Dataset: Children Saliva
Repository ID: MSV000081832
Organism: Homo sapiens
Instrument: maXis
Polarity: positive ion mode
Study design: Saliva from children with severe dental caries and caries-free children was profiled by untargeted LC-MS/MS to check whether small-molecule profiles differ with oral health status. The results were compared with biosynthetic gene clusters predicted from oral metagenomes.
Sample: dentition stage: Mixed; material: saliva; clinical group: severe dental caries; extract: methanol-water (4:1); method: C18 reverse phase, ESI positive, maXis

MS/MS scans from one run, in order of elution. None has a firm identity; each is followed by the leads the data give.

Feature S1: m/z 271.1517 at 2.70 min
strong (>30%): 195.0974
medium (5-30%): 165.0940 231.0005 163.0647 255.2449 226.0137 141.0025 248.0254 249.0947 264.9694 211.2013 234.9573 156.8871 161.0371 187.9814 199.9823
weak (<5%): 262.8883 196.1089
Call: Ion formula probably C10H19N6O3+. May be an in-source fragment. Some main peaks are unassigned, so the spectrum may be mixed.

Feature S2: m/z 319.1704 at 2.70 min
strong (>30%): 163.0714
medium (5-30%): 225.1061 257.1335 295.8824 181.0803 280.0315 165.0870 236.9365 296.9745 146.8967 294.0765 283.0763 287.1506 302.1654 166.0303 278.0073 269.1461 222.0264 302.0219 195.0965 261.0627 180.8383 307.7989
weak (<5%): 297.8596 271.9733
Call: Likely formula C11H22N6O5 ([M+H]+, ion C11H23N6O5+). A better scan would help confirm this.
Ranked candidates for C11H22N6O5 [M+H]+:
  COCN(CO)c1nc(NCO)nc(N(COC)COC)n1 (15%)
  COCNc1nc(N(CO)COC)nc(N(CO)COC)n1 (8%)
  COCN(CO)c1nc(N(C)CO)nc(N(COC)OC)n1 (3%)
  something else (74%)
Fragment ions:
  195.0965 C6H15N2O5+ (loss of C5H8N4)

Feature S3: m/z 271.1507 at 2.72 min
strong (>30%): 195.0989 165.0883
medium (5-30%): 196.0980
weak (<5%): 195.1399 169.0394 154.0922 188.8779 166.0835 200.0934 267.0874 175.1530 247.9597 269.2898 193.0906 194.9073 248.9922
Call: Ion formula probably C10H19N6O3+. Another ion of the same compound would help confirm this.
Fragment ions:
  165.0883 C6H9N6+ (loss of C4H10O3)
  195.0989 C7H11N6O+ (loss of C3H8O2)

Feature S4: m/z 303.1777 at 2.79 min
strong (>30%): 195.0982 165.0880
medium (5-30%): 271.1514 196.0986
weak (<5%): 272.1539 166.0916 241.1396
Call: The ion is C11H23N6O4+. Some main peaks are unassigned, so the spectrum may be mixed.

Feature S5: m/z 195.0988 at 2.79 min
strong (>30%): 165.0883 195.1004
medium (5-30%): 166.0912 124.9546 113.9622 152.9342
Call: Ion formula probably C9H16NaO3+.
Fragment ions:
  165.0883 C8H14NaO2+ (loss of CH2O)
  195.1004 C9H16NaO3+ precursor

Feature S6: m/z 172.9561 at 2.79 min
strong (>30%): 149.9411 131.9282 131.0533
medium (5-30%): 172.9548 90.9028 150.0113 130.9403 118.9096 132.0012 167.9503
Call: Reads as inorganic or metal-containing ion.

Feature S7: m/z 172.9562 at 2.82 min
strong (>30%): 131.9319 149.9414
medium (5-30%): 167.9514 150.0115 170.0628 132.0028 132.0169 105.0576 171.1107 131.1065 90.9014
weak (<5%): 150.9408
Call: Reads as inorganic or metal-containing ion.

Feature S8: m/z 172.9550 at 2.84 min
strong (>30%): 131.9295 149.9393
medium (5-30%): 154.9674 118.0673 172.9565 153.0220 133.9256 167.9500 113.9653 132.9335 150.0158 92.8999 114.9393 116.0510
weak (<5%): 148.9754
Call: Reads as inorganic or metal-containing ion.

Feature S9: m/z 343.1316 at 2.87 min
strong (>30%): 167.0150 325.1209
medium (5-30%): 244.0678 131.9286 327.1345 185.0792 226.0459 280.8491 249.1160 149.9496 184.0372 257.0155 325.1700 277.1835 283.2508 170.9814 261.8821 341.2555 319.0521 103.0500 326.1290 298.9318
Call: Mass differences fit H2O to 325.1209. By mass alone: 103.0500 C3H7N2O2+. Tentative formulas, best first: C15H23N2O5S+ 0.10.

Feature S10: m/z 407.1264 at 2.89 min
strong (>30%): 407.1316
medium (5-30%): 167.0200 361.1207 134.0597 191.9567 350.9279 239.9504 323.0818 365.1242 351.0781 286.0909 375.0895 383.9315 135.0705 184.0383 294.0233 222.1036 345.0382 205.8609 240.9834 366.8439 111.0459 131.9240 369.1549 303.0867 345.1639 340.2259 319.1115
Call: Mass differences fit CH2O2 to 361.1207. Tentative formulas, best first: C19H23N2O6S+ 0.28.

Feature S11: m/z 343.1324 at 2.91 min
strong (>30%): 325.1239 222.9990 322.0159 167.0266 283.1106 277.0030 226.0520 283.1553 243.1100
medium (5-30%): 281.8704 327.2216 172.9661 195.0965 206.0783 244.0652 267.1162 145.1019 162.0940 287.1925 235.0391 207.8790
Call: Mass differences fit C2H4O2 to 283.1106. By mass alone: 145.1019 C11H13+.

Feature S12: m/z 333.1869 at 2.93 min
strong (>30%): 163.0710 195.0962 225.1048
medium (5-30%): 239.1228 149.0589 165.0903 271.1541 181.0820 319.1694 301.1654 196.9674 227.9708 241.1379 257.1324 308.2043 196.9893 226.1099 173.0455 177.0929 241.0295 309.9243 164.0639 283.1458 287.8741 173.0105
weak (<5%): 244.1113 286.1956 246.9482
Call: [M+H]+ of C12H24N6O5; a weak lead is COCN(COC)c1nc(NCO)nc(N(COC)COC)n1 or something close to it. A better scan would help confirm this.
Ranked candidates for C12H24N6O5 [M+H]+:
  COCN(COC)c1nc(NCO)nc(N(COC)COC)n1 (19%)
  COCNc1nc(N(CO)COC)nc(N(COC)COC)n1 (12%)
  COCN(C)c1nc(N(CO)COC)nc(N(CO)COC)n1 (4%)
  something else (65%)
Fragment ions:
  163.0710 C5H11N2O4+ (loss of C7H14N4O)

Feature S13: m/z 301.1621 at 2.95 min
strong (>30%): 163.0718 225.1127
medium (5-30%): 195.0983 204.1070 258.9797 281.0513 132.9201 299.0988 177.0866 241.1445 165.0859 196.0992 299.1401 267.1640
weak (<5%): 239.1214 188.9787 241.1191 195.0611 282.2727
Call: Likely formula C11H20N6O4 ([M+H]+, ion C11H21N6O4+). A better scan would help confirm this.
Ranked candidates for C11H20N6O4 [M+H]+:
  COCNc1nc(NC(C)=O)nc(N(COC)COC)n1 (7%)
  COCNc1nc(N(C)COC)nc(N(C=O)COC)n1 (5%)
  something else (88%)
Fragment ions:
  165.0859 C5H13N2O4+ (loss of C6H8N4)
  177.0866 C6H13N2O4+ (loss of C5H8N4)
  195.0983 C7H11N6O+ (loss of C4H10O3)

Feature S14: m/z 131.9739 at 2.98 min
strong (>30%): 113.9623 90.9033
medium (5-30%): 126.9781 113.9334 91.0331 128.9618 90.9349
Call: Ion formula probably CH5NNaOP2+. A better scan would help confirm this.

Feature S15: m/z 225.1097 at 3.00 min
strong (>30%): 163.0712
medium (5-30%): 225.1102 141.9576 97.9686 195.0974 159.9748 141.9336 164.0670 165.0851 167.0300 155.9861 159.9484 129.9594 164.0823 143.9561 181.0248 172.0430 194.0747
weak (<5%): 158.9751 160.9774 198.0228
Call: The ion is C10H18NaO4+. A better scan would help confirm this. Some main peaks are unassigned, so the spectrum may be mixed.

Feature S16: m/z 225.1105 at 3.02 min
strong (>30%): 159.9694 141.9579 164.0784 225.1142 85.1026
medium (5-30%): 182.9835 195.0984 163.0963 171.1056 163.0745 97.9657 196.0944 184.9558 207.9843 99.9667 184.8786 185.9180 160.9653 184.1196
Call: Ion formula probably C10H18NaO4+. A better scan would help confirm this. Some main peaks are unassigned, so the spectrum may be mixed.

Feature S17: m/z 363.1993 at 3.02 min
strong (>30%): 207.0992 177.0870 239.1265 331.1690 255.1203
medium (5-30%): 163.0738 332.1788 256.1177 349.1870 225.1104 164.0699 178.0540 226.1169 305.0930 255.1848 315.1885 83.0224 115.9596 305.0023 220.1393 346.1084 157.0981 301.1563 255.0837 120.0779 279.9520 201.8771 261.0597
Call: Likely formula C13H26N6O6 ([M+H]+, ion C13H27N6O6+).
Ranked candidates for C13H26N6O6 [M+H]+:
  COCN(COC)c1nc(N(CO)CO)nc(N(COC)COC)n1 (38%)
  COCN(CO)c1nc(N(CO)COC)nc(N(COC)COC)n1 (16%)
  COCN(CO)c1nc(N(COC)COC)nc(N(CO)C(C)O)n1 (12%)
  something else (34%)
Fragment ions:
  157.0981 C7H13N2O2+
  163.0738 C8H9N3O+•
  164.0699 C9H10NO2+ (loss of C4H17N5O4)
  207.0992 C10H13N3O2+•
  220.1393 C7H18N5O3+ (loss of C6H9NO3)
  239.1265 C11H17N3O3+•
  255.1203 C11H17N3O4+•
  332.1788 C12H24N6O5+•

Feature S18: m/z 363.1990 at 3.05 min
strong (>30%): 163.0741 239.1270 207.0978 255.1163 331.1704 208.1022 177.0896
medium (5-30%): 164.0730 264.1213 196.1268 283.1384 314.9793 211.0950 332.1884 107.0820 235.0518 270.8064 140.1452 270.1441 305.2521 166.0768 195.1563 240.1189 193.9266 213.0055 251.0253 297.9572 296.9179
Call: Likely formula C13H26N6O6 ([M+H]+, ion C13H27N6O6+). A better scan would help confirm this.
Ranked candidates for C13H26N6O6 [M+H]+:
  COCN(CO)c1nc(N(CO)COC)nc(N(COC)COC)n1 (42%)
  COCN(COC)c1nc(N(CO)CO)nc(N(COC)COC)n1 (8%)
  COCN(CO)c1nc(N(COC)COC)nc(N(CO)C(C)O)n1 (3%)
  something else (47%)
Fragment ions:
  107.0820 C3H11N2O2+
  163.0741 C8H9N3O+•
  207.0978 C7H15N2O5+ (loss of C6H12N4O)
  239.1270 C11H17N3O3+•
  240.1189 C7H18N3O6+ (loss of C6H9N3)
  264.1213 C12H16N4O3+•
  270.1441 C12H20N3O4+ (loss of CH7N3O2)
  283.1384 C12H19N4O4+ (loss of CH8N2O2)
  331.1704 C12H23N6O5+ (loss of CH4O)

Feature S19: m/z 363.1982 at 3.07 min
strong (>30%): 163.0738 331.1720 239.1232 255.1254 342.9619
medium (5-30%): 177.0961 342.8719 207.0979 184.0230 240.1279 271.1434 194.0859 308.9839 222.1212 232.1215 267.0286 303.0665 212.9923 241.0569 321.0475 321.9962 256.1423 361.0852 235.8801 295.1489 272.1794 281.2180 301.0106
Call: The ion is C13H27N6O6+. A better scan would help confirm this.
